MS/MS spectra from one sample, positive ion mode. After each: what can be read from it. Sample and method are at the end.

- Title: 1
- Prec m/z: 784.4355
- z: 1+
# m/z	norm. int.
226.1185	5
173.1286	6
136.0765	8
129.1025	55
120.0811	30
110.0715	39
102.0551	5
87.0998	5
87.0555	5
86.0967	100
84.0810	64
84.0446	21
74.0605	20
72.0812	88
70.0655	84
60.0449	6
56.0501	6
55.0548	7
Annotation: By mass alone: 173.1286 C8H17N2O2+, 129.1025 C6H13N2O+, 120.0811 C8H10N+, 110.0715 C5H8N3+, 102.0551 C4H8NO2+, 87.0555 C3H7N2O+, 86.0967 C5H12N+, 84.0810 C5H10N+, 84.0446 C4H6NO+, 74.0605 C3H8NO+, 72.0812 C4H10N+, 70.0655 C4H8N+, 60.0449 C2H6NO+, 56.0501 C3H6N+, 55.0548 C4H7+. Commonly read as 120.0811 (phenylalanine immonium), 110.0715 (histidine immonium), 86.0967 (leucine or isoleucine immonium), though other structures fit. Formula: undetermined. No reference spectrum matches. Elutes at 4.0 min.

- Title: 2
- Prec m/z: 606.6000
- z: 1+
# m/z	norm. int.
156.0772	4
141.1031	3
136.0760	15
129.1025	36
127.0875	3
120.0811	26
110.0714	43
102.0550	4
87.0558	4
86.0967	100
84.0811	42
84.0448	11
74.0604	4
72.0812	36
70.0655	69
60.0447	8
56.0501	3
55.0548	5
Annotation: By mass alone: 136.0760 C8H10NO+, 129.1025 C6H13N2O+, 120.0811 C8H10N+, 110.0714 C5H8N3+, 86.0967 C5H12N+, 84.0811 C5H10N+, 84.0448 C4H6NO+, 72.0812 C4H10N+, 70.0655 C4H8N+, 60.0447 C2H6NO+, 55.0548 C4H7+. Commonly read as 120.0811 (phenylalanine immonium), 110.0714 (histidine immonium), 86.0967 (leucine or isoleucine immonium), though other structures fit. Formula: undetermined. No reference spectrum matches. Elutes at 4.0 min.

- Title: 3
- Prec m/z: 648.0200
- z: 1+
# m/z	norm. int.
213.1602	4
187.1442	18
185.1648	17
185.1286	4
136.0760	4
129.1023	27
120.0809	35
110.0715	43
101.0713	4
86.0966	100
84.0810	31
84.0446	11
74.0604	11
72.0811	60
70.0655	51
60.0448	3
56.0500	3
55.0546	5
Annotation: By mass alone: 129.1023 C6H13N2O+, 120.0809 C8H10N+, 110.0715 C5H8N3+, 86.0966 C5H12N+, 84.0810 C5H10N+, 84.0446 C4H6NO+, 74.0604 C3H8NO+, 72.0811 C4H10N+, 70.0655 C4H8N+. Commonly read as 120.0809 (phenylalanine immonium), 110.0715 (histidine immonium), 86.0966 (leucine or isoleucine immonium), though other structures fit. Formula: undetermined. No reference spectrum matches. Elutes at 4.1 min.

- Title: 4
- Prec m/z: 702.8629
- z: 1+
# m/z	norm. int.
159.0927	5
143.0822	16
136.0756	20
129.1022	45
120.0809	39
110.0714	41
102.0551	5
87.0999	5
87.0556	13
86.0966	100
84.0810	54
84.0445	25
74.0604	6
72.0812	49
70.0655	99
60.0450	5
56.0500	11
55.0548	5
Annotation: By mass alone: 143.0822 C6H11N2O2+, 136.0756 C8H10NO+, 129.1022 C6H13N2O+, 120.0809 C8H10N+, 110.0714 C5H8N3+, 102.0551 C4H8NO2+, 87.0556 C3H7N2O+, 86.0966 C5H12N+, 84.0810 C5H10N+, 84.0445 C4H6NO+, 74.0604 C3H8NO+, 72.0812 C4H10N+, 70.0655 C4H8N+, 56.0500 C3H6N+, 55.0548 C4H7+. Commonly read as 136.0756 (tyrosine immonium), 120.0809 (phenylalanine immonium), 110.0714 (histidine immonium), though other structures fit. Formula: undetermined. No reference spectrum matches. Elutes at 4.2 min.

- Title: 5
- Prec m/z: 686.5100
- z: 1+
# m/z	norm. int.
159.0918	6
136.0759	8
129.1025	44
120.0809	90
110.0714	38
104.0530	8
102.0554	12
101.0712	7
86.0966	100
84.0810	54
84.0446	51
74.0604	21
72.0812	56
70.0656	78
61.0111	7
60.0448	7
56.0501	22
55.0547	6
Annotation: By mass alone: 159.0918 C10H11N2+, 136.0759 C8H10NO+, 129.1025 C6H13N2O+, 120.0809 C8H10N+, 110.0714 C5H8N3+, 102.0554 C4H8NO2+, 101.0712 C4H9N2O+, 86.0966 C5H12N+, 84.0810 C5H10N+, 84.0446 C4H6NO+, 74.0604 C3H8NO+, 72.0812 C4H10N+, 70.0656 C4H8N+, 60.0448 C2H6NO+, 56.0501 C3H6N+, 55.0547 C4H7+. Commonly read as 120.0809 (phenylalanine immonium), 110.0714 (histidine immonium), 86.0966 (leucine or isoleucine immonium), though other structures fit. Ranked ion formulas (unconfirmed): C40H68N3O6+ 0.37. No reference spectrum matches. Elutes at 4.2 min.

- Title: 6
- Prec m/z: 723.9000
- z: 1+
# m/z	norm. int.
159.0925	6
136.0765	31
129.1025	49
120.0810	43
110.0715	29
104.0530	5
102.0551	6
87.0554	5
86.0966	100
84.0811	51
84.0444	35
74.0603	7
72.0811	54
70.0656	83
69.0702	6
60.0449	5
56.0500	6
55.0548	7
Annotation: By mass alone: 159.0925 C10H11N2+, 129.1025 C6H13N2O+, 120.0810 C8H10N+, 110.0715 C5H8N3+, 102.0551 C4H8NO2+, 87.0554 C3H7N2O+, 86.0966 C5H12N+, 84.0811 C5H10N+, 84.0444 C4H6NO+, 74.0603 C3H8NO+, 72.0811 C4H10N+, 70.0656 C4H8N+, 69.0702 C5H9+, 56.0500 C3H6N+, 55.0548 C4H7+. Commonly read as 120.0810 (phenylalanine immonium), 110.0715 (histidine immonium), 86.0966 (leucine or isoleucine immonium), though other structures fit. Formula: undetermined. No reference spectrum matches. Elutes at 4.3 min.

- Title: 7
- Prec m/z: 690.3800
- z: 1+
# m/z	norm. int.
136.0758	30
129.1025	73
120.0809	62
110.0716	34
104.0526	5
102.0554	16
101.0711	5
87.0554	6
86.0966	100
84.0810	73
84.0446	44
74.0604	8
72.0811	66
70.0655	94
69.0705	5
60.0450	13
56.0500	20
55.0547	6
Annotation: By mass alone: 136.0758 C8H10NO+, 129.1025 C6H13N2O+, 120.0809 C8H10N+, 110.0716 C5H8N3+, 102.0554 C4H8NO2+, 101.0711 C4H9N2O+, 87.0554 C3H7N2O+, 86.0966 C5H12N+, 84.0810 C5H10N+, 84.0446 C4H6NO+, 74.0604 C3H8NO+, 72.0811 C4H10N+, 70.0655 C4H8N+, 69.0705 C5H9+, 60.0450 C2H6NO+, 56.0500 C3H6N+, 55.0547 C4H7+. Commonly read as 136.0758 (tyrosine immonium), 120.0809 (phenylalanine immonium), 110.0716 (histidine immonium), though other structures fit. Formula: undetermined. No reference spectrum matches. Elutes at 4.3 min.

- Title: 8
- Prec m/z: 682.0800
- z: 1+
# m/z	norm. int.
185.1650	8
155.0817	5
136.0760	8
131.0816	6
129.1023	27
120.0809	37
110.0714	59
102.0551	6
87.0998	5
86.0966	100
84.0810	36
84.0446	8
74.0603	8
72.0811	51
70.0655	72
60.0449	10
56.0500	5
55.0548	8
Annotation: By mass alone: 155.0817 C7H11N2O2+, 136.0760 C8H10NO+, 131.0816 C5H11N2O2+, 129.1023 C6H13N2O+, 120.0809 C8H10N+, 110.0714 C5H8N3+, 102.0551 C4H8NO2+, 86.0966 C5H12N+, 84.0810 C5H10N+, 84.0446 C4H6NO+, 74.0603 C3H8NO+, 72.0811 C4H10N+, 70.0655 C4H8N+, 60.0449 C2H6NO+, 55.0548 C4H7+. Commonly read as 120.0809 (phenylalanine immonium), 110.0714 (histidine immonium), 86.0966 (leucine or isoleucine immonium), though other structures fit. Formula: undetermined. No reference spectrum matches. Elutes at 4.4 min.

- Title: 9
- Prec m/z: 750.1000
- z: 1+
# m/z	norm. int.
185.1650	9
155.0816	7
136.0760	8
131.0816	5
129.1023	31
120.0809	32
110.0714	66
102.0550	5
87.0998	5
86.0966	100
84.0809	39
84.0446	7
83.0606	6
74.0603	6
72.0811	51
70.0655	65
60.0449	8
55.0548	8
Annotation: By mass alone: 155.0816 C7H11N2O2+, 136.0760 C8H10NO+, 129.1023 C6H13N2O+, 120.0809 C8H10N+, 110.0714 C5H8N3+, 102.0550 C4H8NO2+, 86.0966 C5H12N+, 84.0809 C5H10N+, 84.0446 C4H6NO+, 83.0606 C4H7N2+, 74.0603 C3H8NO+, 72.0811 C4H10N+, 70.0655 C4H8N+, 60.0449 C2H6NO+, 55.0548 C4H7+. Commonly read as 120.0809 (phenylalanine immonium), 110.0714 (histidine immonium), 86.0966 (leucine or isoleucine immonium), though other structures fit. Formula: undetermined. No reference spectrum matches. Elutes at 4.4 min.

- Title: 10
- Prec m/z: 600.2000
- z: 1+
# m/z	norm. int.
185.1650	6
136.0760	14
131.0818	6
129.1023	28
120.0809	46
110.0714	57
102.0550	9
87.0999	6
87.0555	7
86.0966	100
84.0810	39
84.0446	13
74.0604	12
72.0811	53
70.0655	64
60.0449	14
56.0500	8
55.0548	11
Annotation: By mass alone: 136.0760 C8H10NO+, 131.0818 C5H11N2O2+, 129.1023 C6H13N2O+, 120.0809 C8H10N+, 110.0714 C5H8N3+, 102.0550 C4H8NO2+, 87.0555 C3H7N2O+, 86.0966 C5H12N+, 84.0810 C5H10N+, 84.0446 C4H6NO+, 74.0604 C3H8NO+, 72.0811 C4H10N+, 70.0655 C4H8N+, 60.0449 C2H6NO+, 56.0500 C3H6N+, 55.0548 C4H7+. Commonly read as 120.0809 (phenylalanine immonium), 110.0714 (histidine immonium), 86.0966 (leucine or isoleucine immonium), though other structures fit. Ranked ion formulas (unconfirmed): C20H34N5O16+ 0.24. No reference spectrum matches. Elutes at 4.4 min.

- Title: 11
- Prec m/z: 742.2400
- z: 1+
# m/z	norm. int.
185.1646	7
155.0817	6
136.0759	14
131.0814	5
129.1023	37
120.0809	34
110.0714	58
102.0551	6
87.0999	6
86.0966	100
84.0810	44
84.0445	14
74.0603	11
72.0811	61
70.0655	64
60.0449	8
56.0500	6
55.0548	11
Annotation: By mass alone: 155.0817 C7H11N2O2+, 136.0759 C8H10NO+, 131.0814 C5H11N2O2+, 129.1023 C6H13N2O+, 120.0809 C8H10N+, 110.0714 C5H8N3+, 102.0551 C4H8NO2+, 86.0966 C5H12N+, 84.0810 C5H10N+, 84.0445 C4H6NO+, 74.0603 C3H8NO+, 72.0811 C4H10N+, 70.0655 C4H8N+, 60.0449 C2H6NO+, 56.0500 C3H6N+, 55.0548 C4H7+. Commonly read as 120.0809 (phenylalanine immonium), 110.0714 (histidine immonium), 86.0966 (leucine or isoleucine immonium), though other structures fit. Formula: undetermined. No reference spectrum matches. Elutes at 4.4 min.

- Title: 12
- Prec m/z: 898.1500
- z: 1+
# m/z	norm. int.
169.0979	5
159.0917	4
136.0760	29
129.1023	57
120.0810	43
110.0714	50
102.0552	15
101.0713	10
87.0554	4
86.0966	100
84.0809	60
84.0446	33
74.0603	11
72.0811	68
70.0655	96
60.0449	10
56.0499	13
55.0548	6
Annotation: By mass alone: 136.0760 C8H10NO+, 129.1023 C6H13N2O+, 120.0810 C8H10N+, 110.0714 C5H8N3+, 102.0552 C4H8NO2+, 101.0713 C4H9N2O+, 86.0966 C5H12N+, 84.0809 C5H10N+, 84.0446 C4H6NO+, 74.0603 C3H8NO+, 72.0811 C4H10N+, 70.0655 C4H8N+, 60.0449 C2H6NO+, 56.0499 C3H6N+, 55.0548 C4H7+. Commonly read as 136.0760 (tyrosine immonium), 120.0810 (phenylalanine immonium), 110.0714 (histidine immonium), though other structures fit. Formula: undetermined. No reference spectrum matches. Elutes at 4.4 min.

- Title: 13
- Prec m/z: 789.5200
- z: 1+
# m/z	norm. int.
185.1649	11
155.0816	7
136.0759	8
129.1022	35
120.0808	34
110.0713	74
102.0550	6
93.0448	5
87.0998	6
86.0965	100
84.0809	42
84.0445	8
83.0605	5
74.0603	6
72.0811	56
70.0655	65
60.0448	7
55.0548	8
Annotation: By mass alone: 155.0816 C7H11N2O2+, 136.0759 C8H10NO+, 129.1022 C6H13N2O+, 120.0808 C8H10N+, 110.0713 C5H8N3+, 102.0550 C4H8NO2+, 86.0965 C5H12N+, 84.0809 C5H10N+, 84.0445 C4H6NO+, 83.0605 C4H7N2+, 74.0603 C3H8NO+, 72.0811 C4H10N+, 70.0655 C4H8N+, 60.0448 C2H6NO+, 55.0548 C4H7+. Commonly read as 120.0808 (phenylalanine immonium), 110.0713 (histidine immonium), 86.0965 (leucine or isoleucine immonium), though other structures fit. Formula: undetermined. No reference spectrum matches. Elutes at 4.5 min.

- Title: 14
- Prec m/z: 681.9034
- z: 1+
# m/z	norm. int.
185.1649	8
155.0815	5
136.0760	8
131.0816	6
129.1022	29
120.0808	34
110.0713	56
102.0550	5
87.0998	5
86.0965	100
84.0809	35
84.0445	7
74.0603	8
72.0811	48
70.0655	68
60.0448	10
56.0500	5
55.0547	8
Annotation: By mass alone: 155.0815 C7H11N2O2+, 136.0760 C8H10NO+, 131.0816 C5H11N2O2+, 129.1022 C6H13N2O+, 120.0808 C8H10N+, 110.0713 C5H8N3+, 102.0550 C4H8NO2+, 86.0965 C5H12N+, 84.0809 C5H10N+, 84.0445 C4H6NO+, 74.0603 C3H8NO+, 72.0811 C4H10N+, 70.0655 C4H8N+, 60.0448 C2H6NO+, 56.0500 C3H6N+, 55.0547 C4H7+. Commonly read as 120.0808 (phenylalanine immonium), 110.0713 (histidine immonium), 86.0965 (leucine or isoleucine immonium), though other structures fit. Formula: undetermined. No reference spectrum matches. Elutes at 4.5 min.

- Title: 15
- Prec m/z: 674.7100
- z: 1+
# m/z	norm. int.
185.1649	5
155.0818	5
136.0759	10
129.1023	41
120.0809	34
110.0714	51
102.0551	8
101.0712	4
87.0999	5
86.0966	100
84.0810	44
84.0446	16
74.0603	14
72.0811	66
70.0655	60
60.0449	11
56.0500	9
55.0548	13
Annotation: By mass alone: 136.0759 C8H10NO+, 129.1023 C6H13N2O+, 120.0809 C8H10N+, 110.0714 C5H8N3+, 102.0551 C4H8NO2+, 86.0966 C5H12N+, 84.0810 C5H10N+, 84.0446 C4H6NO+, 74.0603 C3H8NO+, 72.0811 C4H10N+, 70.0655 C4H8N+, 60.0449 C2H6NO+, 56.0500 C3H6N+, 55.0548 C4H7+. Commonly read as 120.0809 (phenylalanine immonium), 110.0714 (histidine immonium), 86.0966 (leucine or isoleucine immonium), though other structures fit. Formula: undetermined. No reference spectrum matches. Elutes at 4.5 min.

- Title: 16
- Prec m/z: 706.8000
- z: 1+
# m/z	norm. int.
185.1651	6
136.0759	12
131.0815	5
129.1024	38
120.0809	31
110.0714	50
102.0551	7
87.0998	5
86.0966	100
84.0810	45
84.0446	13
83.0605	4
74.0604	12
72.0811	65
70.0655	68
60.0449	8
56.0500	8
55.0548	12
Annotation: By mass alone: 136.0759 C8H10NO+, 131.0815 C5H11N2O2+, 129.1024 C6H13N2O+, 120.0809 C8H10N+, 110.0714 C5H8N3+, 102.0551 C4H8NO2+, 86.0966 C5H12N+, 84.0810 C5H10N+, 84.0446 C4H6NO+, 74.0604 C3H8NO+, 72.0811 C4H10N+, 70.0655 C4H8N+, 60.0449 C2H6NO+, 56.0500 C3H6N+, 55.0548 C4H7+. Commonly read as 120.0809 (phenylalanine immonium), 110.0714 (histidine immonium), 86.0966 (leucine or isoleucine immonium), though other structures fit. Formula: undetermined. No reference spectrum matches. Elutes at 4.5 min.

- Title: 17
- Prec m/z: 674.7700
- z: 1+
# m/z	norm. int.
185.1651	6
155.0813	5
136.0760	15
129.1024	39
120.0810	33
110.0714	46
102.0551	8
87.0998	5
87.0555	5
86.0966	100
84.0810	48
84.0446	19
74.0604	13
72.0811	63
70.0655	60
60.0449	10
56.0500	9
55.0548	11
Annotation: By mass alone: 136.0760 C8H10NO+, 129.1024 C6H13N2O+, 120.0810 C8H10N+, 110.0714 C5H8N3+, 102.0551 C4H8NO2+, 86.0966 C5H12N+, 84.0810 C5H10N+, 84.0446 C4H6NO+, 74.0604 C3H8NO+, 72.0811 C4H10N+, 70.0655 C4H8N+, 60.0449 C2H6NO+, 56.0500 C3H6N+, 55.0548 C4H7+. Commonly read as 136.0760 (tyrosine immonium), 120.0810 (phenylalanine immonium), 110.0714 (histidine immonium), though other structures fit. Formula: undetermined. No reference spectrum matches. Elutes at 4.5 min.

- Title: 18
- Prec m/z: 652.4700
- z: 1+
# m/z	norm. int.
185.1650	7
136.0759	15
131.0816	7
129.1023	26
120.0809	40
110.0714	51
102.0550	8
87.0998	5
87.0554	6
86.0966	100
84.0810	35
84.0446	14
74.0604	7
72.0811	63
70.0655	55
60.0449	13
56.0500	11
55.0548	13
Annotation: By mass alone: 136.0759 C8H10NO+, 131.0816 C5H11N2O2+, 129.1023 C6H13N2O+, 120.0809 C8H10N+, 110.0714 C5H8N3+, 102.0550 C4H8NO2+, 87.0554 C3H7N2O+, 86.0966 C5H12N+, 84.0810 C5H10N+, 84.0446 C4H6NO+, 74.0604 C3H8NO+, 72.0811 C4H10N+, 70.0655 C4H8N+, 60.0449 C2H6NO+, 56.0500 C3H6N+, 55.0548 C4H7+. Commonly read as 120.0809 (phenylalanine immonium), 110.0714 (histidine immonium), 86.0966 (leucine or isoleucine immonium), though other structures fit. Formula: undetermined. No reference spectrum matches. Elutes at 4.6 min.

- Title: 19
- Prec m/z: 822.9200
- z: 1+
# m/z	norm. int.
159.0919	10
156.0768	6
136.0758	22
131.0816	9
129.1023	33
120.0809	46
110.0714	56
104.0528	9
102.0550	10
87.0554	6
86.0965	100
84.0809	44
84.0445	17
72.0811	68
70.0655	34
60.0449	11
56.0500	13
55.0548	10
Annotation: By mass alone: 159.0919 C10H11N2+, 156.0768 C6H10N3O2+, 136.0758 C8H10NO+, 131.0816 C5H11N2O2+, 129.1023 C6H13N2O+, 120.0809 C8H10N+, 110.0714 C5H8N3+, 102.0550 C4H8NO2+, 87.0554 C3H7N2O+, 86.0965 C5H12N+, 84.0809 C5H10N+, 84.0445 C4H6NO+, 72.0811 C4H10N+, 70.0655 C4H8N+, 60.0449 C2H6NO+, 56.0500 C3H6N+, 55.0548 C4H7+. Commonly read as 136.0758 (tyrosine immonium), 120.0809 (phenylalanine immonium), 110.0714 (histidine immonium), though other structures fit. Formula: undetermined. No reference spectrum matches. Elutes at 4.6 min.

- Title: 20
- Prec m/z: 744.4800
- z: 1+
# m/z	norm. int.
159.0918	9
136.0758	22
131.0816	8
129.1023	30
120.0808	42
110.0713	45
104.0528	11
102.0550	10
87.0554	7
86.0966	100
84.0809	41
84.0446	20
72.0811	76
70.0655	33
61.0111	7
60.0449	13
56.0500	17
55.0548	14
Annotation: By mass alone: 159.0918 C10H11N2+, 136.0758 C8H10NO+, 131.0816 C5H11N2O2+, 129.1023 C6H13N2O+, 120.0808 C8H10N+, 110.0713 C5H8N3+, 102.0550 C4H8NO2+, 87.0554 C3H7N2O+, 86.0966 C5H12N+, 84.0809 C5H10N+, 84.0446 C4H6NO+, 72.0811 C4H10N+, 70.0655 C4H8N+, 60.0449 C2H6NO+, 56.0500 C3H6N+, 55.0548 C4H7+. Commonly read as 136.0758 (tyrosine immonium), 120.0808 (phenylalanine immonium), 110.0713 (histidine immonium), though other structures fit. Ranked ion formulas (unconfirmed): C41H66N3O9+ 0.25. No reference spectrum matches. Elutes at 4.6 min.

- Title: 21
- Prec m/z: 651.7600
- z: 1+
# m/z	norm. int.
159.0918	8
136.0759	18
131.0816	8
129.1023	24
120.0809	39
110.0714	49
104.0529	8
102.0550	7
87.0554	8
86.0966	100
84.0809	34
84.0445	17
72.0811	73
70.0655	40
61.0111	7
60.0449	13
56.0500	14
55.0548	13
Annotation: By mass alone: 159.0918 C10H11N2+, 136.0759 C8H10NO+, 131.0816 C5H11N2O2+, 129.1023 C6H13N2O+, 120.0809 C8H10N+, 110.0714 C5H8N3+, 102.0550 C4H8NO2+, 87.0554 C3H7N2O+, 86.0966 C5H12N+, 84.0809 C5H10N+, 84.0445 C4H6NO+, 72.0811 C4H10N+, 70.0655 C4H8N+, 60.0449 C2H6NO+, 56.0500 C3H6N+, 55.0548 C4H7+. Commonly read as 136.0759 (tyrosine immonium), 120.0809 (phenylalanine immonium), 110.0714 (histidine immonium), though other structures fit. Formula: undetermined. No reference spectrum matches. Elutes at 4.6 min.

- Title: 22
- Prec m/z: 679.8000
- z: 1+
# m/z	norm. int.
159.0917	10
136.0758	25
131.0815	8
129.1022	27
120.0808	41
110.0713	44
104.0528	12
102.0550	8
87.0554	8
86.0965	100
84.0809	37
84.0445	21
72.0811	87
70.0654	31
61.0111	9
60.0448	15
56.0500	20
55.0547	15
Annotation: By mass alone: 159.0917 C10H11N2+, 136.0758 C8H10NO+, 131.0815 C5H11N2O2+, 129.1022 C6H13N2O+, 120.0808 C8H10N+, 110.0713 C5H8N3+, 102.0550 C4H8NO2+, 87.0554 C3H7N2O+, 86.0965 C5H12N+, 84.0809 C5H10N+, 84.0445 C4H6NO+, 72.0811 C4H10N+, 70.0654 C4H8N+, 60.0448 C2H6NO+, 56.0500 C3H6N+, 55.0547 C4H7+. Commonly read as 136.0758 (tyrosine immonium), 120.0808 (phenylalanine immonium), 110.0713 (histidine immonium), though other structures fit. Formula: undetermined. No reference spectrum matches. Elutes at 4.6 min.

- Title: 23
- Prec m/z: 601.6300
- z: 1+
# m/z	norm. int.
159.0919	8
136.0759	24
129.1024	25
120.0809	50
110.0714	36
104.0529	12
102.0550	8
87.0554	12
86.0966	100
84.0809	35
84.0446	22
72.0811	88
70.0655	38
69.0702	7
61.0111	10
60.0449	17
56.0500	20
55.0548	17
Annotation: By mass alone: 159.0919 C10H11N2+, 136.0759 C8H10NO+, 129.1024 C6H13N2O+, 120.0809 C8H10N+, 110.0714 C5H8N3+, 102.0550 C4H8NO2+, 87.0554 C3H7N2O+, 86.0966 C5H12N+, 84.0809 C5H10N+, 84.0446 C4H6NO+, 72.0811 C4H10N+, 70.0655 C4H8N+, 69.0702 C5H9+, 60.0449 C2H6NO+, 56.0500 C3H6N+, 55.0548 C4H7+. Commonly read as 136.0759 (tyrosine immonium), 120.0809 (phenylalanine immonium), 110.0714 (histidine immonium), though other structures fit. Formula: undetermined. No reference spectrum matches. Elutes at 4.6 min.

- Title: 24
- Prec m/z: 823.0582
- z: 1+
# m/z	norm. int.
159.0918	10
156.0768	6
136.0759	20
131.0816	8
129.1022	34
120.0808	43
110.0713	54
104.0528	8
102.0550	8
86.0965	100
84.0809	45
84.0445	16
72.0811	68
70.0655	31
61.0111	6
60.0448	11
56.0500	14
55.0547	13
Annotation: By mass alone: 159.0918 C10H11N2+, 156.0768 C6H10N3O2+, 136.0759 C8H10NO+, 131.0816 C5H11N2O2+, 129.1022 C6H13N2O+, 120.0808 C8H10N+, 110.0713 C5H8N3+, 102.0550 C4H8NO2+, 86.0965 C5H12N+, 84.0809 C5H10N+, 84.0445 C4H6NO+, 72.0811 C4H10N+, 70.0655 C4H8N+, 60.0448 C2H6NO+, 56.0500 C3H6N+, 55.0547 C4H7+. Commonly read as 136.0759 (tyrosine immonium), 120.0808 (phenylalanine immonium), 110.0713 (histidine immonium), though other structures fit. Formula: undetermined. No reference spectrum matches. Elutes at 4.7 min.

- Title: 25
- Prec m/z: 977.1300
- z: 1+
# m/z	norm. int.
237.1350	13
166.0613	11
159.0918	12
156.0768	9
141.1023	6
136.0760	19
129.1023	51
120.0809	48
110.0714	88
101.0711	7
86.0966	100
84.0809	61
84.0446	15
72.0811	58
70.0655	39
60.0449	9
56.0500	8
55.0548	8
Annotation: By mass alone: 159.0918 C10H11N2+, 156.0768 C6H10N3O2+, 141.1023 C7H13N2O+, 136.0760 C8H10NO+, 129.1023 C6H13N2O+, 120.0809 C8H10N+, 110.0714 C5H8N3+, 101.0711 C4H9N2O+, 86.0966 C5H12N+, 84.0809 C5H10N+, 84.0446 C4H6NO+, 72.0811 C4H10N+, 70.0655 C4H8N+, 60.0449 C2H6NO+, 56.0500 C3H6N+, 55.0548 C4H7+. Commonly read as 136.0760 (tyrosine immonium), 120.0809 (phenylalanine immonium), 110.0714 (histidine immonium), though other structures fit. Formula: undetermined. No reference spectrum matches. Elutes at 4.7 min.

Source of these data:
Organism or sample type: Mus musculus
Mass spectrometer: Q Exactive
Study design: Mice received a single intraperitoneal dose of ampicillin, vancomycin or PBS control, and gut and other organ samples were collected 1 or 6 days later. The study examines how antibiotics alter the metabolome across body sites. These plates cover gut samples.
Extract: methanol-water (1:1)
Method: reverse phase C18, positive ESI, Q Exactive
Project: ABX 3D Mouse Plates 1-16
